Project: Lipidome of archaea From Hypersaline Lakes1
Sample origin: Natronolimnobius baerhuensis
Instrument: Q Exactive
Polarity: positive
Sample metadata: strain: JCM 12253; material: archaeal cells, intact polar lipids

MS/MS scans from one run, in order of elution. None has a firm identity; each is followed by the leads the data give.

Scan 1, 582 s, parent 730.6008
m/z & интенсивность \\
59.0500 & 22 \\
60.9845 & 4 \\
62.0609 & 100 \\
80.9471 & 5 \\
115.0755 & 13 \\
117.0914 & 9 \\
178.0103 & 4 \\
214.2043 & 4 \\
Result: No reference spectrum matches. Formula: undetermined. Fragments with one fitting formula: 117.0914 C6H13O2+, 115.0755 C6H11O2+.

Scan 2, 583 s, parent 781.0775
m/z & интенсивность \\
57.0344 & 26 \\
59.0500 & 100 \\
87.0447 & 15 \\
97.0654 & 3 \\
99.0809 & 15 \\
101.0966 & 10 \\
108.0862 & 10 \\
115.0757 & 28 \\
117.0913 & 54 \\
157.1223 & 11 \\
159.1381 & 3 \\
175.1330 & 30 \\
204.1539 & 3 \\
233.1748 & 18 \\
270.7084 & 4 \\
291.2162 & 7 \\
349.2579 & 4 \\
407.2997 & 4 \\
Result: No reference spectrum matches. Formula: undetermined. Fragments with one fitting formula: 117.0913 C6H13O2+, 115.0757 C6H11O2+, 101.0966 C6H13O+, 99.0809 C6H11O+, 87.0447 C4H7O2+.

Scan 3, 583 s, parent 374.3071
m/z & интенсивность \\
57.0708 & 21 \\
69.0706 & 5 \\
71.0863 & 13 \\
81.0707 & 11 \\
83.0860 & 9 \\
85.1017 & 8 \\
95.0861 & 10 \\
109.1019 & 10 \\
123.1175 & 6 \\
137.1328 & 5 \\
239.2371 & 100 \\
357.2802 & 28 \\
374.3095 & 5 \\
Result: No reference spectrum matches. Formula: undetermined. Fragments with one fitting formula: 137.1328 C10H17+, 123.1175 C9H15+, 109.1019 C8H13+, 95.0861 C7H11+, 85.1017 C6H13+, 83.0860 C6H11+, 81.0707 C6H9+, 71.0863 C5H11+.

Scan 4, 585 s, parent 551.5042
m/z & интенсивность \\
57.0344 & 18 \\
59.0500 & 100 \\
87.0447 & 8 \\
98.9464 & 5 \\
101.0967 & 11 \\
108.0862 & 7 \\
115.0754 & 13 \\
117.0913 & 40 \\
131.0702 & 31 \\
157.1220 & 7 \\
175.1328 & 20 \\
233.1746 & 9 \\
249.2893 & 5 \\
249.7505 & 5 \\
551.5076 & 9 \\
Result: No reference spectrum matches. Formula: undetermined. Fragments with one fitting formula: 117.0913 C6H13O2+, 115.0754 C6H11O2+, 101.0967 C6H13O+, 87.0447 C4H7O2+.

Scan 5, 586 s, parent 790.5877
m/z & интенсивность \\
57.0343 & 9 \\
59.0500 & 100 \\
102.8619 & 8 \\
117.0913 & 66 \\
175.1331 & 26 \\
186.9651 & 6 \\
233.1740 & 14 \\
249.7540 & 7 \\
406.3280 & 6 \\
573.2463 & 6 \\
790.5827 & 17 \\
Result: [M+NH4]+ of C39H80O14; a weak lead is CC(O)COC(C)COC(C)COC(C)COC(C)COC(C)COC(C)COC(C)COC(C)COC(C)COC(C)COC(C)COC(C)CO or something close to it. Class: Organooxygen compounds. Confidence 0.53.
Annotated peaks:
  790.5827 precursor
  175.1331 C9H19O3+
  117.0913 C6H13O2+
  59.0500 C3H7O+
  57.0343 C3H5O+
Possible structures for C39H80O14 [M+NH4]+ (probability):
  CC(O)COC(C)COC(C)COC(C)COC(C)COC(C)COC(C)COC(C)COC(C)COC(C)COC(C)COC(C)COC(C)CO 0.44
  not listed 0.56

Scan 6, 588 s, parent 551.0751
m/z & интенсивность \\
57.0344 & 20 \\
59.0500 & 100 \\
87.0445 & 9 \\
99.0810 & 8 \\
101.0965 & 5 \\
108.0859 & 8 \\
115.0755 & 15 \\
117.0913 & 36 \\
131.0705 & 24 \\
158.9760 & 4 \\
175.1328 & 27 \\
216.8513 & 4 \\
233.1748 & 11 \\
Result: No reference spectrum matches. Formula: undetermined. Fragments with one fitting formula: 131.0705 C6H11O3+, 117.0913 C6H13O2+, 115.0755 C6H11O2+, 99.0810 C6H11O+, 87.0445 C4H7O2+.

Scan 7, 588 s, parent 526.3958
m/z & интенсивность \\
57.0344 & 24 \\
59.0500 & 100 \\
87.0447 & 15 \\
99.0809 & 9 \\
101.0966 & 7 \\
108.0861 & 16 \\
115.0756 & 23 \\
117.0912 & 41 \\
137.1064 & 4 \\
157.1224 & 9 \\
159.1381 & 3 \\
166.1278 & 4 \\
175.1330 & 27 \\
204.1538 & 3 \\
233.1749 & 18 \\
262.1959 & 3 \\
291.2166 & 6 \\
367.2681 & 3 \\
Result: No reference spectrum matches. Formula: undetermined. Fragments with one fitting formula: 117.0912 C6H13O2+, 115.0756 C6H11O2+, 101.0966 C6H13O+, 99.0809 C6H11O+, 87.0447 C4H7O2+.

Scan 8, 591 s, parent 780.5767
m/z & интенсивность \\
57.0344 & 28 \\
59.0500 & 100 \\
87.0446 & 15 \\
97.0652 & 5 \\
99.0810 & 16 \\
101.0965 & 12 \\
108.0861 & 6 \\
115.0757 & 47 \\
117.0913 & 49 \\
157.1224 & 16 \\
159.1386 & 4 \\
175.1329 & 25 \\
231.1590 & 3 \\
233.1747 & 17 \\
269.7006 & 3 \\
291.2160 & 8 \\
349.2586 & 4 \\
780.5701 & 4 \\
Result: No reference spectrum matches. Formula: undetermined. Fragments with one fitting formula: 117.0913 C6H13O2+, 115.0757 C6H11O2+, 101.0965 C6H13O+, 99.0810 C6H11O+, 97.0652 C6H9O+, 87.0446 C4H7O2+.

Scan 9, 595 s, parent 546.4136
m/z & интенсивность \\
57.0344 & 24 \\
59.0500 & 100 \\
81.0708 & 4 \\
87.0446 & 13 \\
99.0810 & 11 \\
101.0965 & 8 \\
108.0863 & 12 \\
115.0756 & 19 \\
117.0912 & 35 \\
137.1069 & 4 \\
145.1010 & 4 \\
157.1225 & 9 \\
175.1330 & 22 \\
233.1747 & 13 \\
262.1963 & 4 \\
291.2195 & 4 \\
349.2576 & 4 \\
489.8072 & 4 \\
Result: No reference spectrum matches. Formula: undetermined. Fragments with one fitting formula: 157.1225 C9H17O2+, 117.0912 C6H13O2+, 115.0756 C6H11O2+, 101.0965 C6H13O+, 99.0810 C6H11O+, 87.0446 C4H7O2+.

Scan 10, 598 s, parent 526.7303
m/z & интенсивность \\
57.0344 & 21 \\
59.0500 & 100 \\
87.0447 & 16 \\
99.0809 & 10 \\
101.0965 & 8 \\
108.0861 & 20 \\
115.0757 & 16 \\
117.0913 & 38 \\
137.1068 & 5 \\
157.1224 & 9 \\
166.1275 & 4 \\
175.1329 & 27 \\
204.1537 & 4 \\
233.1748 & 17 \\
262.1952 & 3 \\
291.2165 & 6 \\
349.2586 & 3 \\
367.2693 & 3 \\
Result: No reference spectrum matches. Formula: undetermined. Fragments with one fitting formula: 117.0913 C6H13O2+, 115.0757 C6H11O2+, 101.0965 C6H13O+, 99.0809 C6H11O+, 87.0447 C4H7O2+.

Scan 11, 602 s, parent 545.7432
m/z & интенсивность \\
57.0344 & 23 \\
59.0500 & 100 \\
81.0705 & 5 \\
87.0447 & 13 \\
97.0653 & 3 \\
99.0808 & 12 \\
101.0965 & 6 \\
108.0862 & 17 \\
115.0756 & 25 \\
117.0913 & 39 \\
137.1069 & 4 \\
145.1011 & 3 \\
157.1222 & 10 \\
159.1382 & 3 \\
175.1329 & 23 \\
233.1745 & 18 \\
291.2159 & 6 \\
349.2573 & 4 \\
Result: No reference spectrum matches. Formula: undetermined. Fragments with one fitting formula: 117.0913 C6H13O2+, 115.0756 C6H11O2+, 101.0965 C6H13O+, 99.0808 C6H11O+, 87.0447 C4H7O2+.

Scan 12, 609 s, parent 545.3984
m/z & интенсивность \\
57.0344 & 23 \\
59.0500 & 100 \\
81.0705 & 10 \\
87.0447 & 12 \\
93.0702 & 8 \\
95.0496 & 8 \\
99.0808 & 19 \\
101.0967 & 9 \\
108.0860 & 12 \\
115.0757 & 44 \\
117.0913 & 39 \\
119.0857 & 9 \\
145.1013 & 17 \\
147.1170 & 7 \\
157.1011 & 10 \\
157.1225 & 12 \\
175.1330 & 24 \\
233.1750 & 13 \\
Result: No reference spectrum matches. Formula: undetermined. Fragments with one fitting formula: 157.1225 C9H17O2+, 147.1170 C11H15+, 145.1013 C11H13+, 119.0857 C9H11+, 117.0913 C6H13O2+, 115.0757 C6H11O2+, 101.0967 C6H13O+, 99.0808 C6H11O+, 95.0496 C6H7O+, 93.0702 C7H9+, 87.0447 C4H7O2+, 81.0705 C6H9+.

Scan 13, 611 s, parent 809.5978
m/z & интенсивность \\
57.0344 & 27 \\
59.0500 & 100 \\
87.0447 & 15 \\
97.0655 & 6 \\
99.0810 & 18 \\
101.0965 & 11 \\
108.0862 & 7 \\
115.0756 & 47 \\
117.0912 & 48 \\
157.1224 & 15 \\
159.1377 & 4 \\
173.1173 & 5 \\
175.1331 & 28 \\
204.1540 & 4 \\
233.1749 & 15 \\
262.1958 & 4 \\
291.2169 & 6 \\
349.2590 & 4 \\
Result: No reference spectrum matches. Formula: undetermined. Fragments with one fitting formula: 117.0912 C6H13O2+, 115.0756 C6H11O2+, 101.0965 C6H13O+, 99.0810 C6H11O+, 97.0655 C6H9O+, 87.0447 C4H7O2+.

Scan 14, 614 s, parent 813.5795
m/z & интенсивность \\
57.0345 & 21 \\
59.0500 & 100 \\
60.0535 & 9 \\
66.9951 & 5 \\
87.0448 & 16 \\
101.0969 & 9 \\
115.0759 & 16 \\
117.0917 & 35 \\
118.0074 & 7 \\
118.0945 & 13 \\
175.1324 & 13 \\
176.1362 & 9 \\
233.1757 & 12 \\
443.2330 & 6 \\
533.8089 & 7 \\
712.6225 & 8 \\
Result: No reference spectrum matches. Formula: undetermined. Fragments with one fitting formula: 117.0917 C6H13O2+, 115.0759 C6H11O2+, 101.0969 C6H13O+, 87.0448 C4H7O2+.

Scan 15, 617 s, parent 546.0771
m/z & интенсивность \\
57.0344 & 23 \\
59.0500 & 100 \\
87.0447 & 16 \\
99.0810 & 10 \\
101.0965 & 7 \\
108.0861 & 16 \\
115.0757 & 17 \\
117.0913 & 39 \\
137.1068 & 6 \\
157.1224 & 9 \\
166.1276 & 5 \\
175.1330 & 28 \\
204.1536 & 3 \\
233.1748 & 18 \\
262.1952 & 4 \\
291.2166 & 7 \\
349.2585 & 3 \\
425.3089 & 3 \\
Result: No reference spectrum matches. Formula: undetermined. Fragments with one fitting formula: 117.0913 C6H13O2+, 115.0757 C6H11O2+, 101.0965 C6H13O+, 99.0810 C6H11O+, 87.0447 C4H7O2+.
